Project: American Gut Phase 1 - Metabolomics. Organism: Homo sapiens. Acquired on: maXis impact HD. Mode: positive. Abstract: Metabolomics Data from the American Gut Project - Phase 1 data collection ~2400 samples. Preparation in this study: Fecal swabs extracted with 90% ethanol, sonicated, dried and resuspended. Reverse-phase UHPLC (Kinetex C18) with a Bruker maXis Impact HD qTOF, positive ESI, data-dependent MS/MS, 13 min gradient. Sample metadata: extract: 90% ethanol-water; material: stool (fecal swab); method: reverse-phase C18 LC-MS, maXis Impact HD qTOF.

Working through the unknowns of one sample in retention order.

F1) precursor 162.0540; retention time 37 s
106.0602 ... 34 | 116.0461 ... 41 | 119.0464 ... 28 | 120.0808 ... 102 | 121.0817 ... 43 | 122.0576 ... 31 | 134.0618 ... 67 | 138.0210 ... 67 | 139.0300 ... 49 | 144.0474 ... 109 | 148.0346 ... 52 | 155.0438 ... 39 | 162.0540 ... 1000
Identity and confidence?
Ion formula C9H8NO2+; adduct and structure open.

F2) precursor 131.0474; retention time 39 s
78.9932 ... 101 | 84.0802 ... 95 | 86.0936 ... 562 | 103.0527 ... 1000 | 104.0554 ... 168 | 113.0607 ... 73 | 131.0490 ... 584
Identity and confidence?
Neutral losses: CO to 103.0527. Small ions: 84.0802 C5H10N+.

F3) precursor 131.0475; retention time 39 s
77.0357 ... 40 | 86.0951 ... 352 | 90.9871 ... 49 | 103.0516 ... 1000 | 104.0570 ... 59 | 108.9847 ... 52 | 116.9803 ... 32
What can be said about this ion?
Neutral losses: CO to 103.0516.

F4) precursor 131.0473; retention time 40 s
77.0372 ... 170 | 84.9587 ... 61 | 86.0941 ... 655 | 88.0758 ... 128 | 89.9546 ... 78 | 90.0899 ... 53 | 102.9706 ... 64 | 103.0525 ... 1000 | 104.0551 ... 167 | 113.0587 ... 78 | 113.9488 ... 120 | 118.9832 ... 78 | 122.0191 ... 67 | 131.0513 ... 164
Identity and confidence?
Neutral losses: CO to 103.0525.

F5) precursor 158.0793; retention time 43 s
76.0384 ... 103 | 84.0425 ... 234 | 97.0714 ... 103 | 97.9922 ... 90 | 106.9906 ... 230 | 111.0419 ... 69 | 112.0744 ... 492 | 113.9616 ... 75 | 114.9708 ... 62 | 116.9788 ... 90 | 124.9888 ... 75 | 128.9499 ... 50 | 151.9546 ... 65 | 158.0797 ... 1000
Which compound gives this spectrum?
Neutral losses: CH2O2 to 112.0744. Small ions: 76.0384 C2H6NO2+.

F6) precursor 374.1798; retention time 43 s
95.0834 ... 73 | 111.0384 ... 60 | 120.0789 ... 892 C8H10N+ | 127.0851 ... 62 | 131.0468 ... 68 | 133.0559 ... 48 | 146.0604 ... 49 | 166.0833 ... 1000 | 167.0827 ... 110 | 182.0558 ... 57 | 188.1112 ... 51 | 191.0853 ... 86 C15H11+ (loss of C2H17NO8) | 193.0499 ... 59 | 206.0824 ... 53 | 209.0963 ... 115 | 232.1125 ... 53 | 238.9709 ... 49 | 240.0702 ... 57 C7H14NO8+ (loss of C10H14) | 257.1505 ... 88 | 288.0598 ... 81 | 327.0681 ... 59 | 350.0373 ... 70
Annotation?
Best ion formula, uncertain: C17H28NO8+. This scan alone may not settle the call.

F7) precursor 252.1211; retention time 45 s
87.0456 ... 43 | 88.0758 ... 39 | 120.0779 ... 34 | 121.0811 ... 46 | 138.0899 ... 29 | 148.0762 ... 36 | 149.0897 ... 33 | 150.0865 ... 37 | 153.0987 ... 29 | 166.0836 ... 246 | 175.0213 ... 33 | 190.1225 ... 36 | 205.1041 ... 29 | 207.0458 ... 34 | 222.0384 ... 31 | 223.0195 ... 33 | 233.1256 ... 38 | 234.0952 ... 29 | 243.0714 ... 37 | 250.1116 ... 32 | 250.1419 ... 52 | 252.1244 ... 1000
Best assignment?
Neutral losses: C5H8O4 to 120.0779. Small ions: 88.0758 C4H10NO+.

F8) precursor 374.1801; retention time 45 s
86.0936 ... 32 | 87.0446 ... 35 | 120.0788 ... 689 C8H10N+ | 121.0827 ... 42 | 133.0841 ... 43 C6H13O3+ | 143.0027 ... 33 | 149.0601 ... 71 | 163.0866 ... 37 | 166.0849 ... 1000 C9H12NO2+ | 167.0860 ... 146 | 177.0531 ... 31 | 191.0888 ... 35 | 209.0994 ... 152 C8H17O6+ (loss of C9H11NO2) | 234.0178 ... 36 | 270.0209 ... 33 | 327.8582 ... 33 | 332.9445 ... 36 | 342.4107 ... 31 | 372.1584 ... 50 | 374.1832 ... 39
Which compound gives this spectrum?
Best ion formula, uncertain: C17H28NO8+. This scan alone may not settle the call.

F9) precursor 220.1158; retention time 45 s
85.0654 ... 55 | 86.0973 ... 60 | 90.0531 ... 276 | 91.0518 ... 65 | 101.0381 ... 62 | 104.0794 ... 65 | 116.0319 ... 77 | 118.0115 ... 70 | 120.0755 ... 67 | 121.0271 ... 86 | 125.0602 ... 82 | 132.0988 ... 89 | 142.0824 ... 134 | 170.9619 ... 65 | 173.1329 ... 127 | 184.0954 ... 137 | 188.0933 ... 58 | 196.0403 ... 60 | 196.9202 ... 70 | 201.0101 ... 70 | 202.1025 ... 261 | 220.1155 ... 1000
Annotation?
Ion formula C9H18NO5+; adduct and structure open. This scan alone may not settle the call.

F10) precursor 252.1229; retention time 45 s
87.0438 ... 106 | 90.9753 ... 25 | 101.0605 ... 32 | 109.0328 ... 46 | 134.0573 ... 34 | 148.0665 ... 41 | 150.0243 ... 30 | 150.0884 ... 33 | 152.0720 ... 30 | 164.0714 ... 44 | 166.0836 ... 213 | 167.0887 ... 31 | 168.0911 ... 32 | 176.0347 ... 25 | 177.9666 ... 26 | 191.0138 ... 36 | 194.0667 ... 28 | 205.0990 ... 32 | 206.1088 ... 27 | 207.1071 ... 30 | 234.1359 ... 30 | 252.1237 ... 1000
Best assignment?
Small ions: 87.0438 C4H7O2+.

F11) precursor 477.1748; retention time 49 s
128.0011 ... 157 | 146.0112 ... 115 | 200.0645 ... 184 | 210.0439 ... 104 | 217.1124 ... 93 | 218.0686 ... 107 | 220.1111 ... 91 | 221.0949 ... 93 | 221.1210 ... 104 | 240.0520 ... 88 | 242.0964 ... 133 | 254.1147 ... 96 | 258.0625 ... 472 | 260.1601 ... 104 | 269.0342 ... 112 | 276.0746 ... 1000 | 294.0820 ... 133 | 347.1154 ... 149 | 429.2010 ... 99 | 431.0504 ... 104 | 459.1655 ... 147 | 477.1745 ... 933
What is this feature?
Formula candidates: C22H26FN4O7+ (92% of fragment height).

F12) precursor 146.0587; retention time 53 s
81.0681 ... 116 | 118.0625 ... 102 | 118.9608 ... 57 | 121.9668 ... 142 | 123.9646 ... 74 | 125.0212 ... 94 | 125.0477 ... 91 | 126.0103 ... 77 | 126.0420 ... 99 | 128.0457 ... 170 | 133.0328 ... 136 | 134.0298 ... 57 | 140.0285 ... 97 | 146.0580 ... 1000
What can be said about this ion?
Best ion formula, uncertain: C9H8NO+. This scan alone may not settle the call.

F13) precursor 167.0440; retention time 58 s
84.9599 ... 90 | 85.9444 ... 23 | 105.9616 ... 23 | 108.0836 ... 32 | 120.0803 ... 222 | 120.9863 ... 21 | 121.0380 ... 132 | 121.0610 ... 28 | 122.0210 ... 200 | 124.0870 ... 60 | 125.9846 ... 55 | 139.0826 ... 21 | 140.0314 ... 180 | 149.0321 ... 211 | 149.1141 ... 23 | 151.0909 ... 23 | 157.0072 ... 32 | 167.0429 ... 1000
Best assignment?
Neutral losses: H2O to 149.0321, HCN to 140.0314, CH3NO to 122.0210, CH2O2 to 121.0380.

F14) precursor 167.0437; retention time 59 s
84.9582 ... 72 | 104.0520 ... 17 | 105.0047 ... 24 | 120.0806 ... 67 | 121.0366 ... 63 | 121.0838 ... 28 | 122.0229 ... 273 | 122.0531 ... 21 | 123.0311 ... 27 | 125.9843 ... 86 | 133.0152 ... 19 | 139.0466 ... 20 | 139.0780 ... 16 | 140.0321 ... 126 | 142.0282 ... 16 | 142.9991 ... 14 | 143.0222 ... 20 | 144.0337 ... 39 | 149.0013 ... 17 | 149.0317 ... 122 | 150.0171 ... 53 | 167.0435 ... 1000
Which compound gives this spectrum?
Best ion formula, uncertain: C7H7N2O3+.

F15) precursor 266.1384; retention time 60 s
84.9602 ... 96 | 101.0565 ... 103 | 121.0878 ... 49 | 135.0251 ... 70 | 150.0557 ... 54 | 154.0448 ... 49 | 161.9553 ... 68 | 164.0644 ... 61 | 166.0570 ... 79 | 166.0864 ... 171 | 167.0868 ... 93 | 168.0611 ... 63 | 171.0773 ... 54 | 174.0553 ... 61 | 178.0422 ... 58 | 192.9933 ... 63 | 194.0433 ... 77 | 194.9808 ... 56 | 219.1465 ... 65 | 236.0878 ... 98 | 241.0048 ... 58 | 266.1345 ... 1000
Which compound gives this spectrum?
Best ion formula, uncertain: C14H20NO4+.
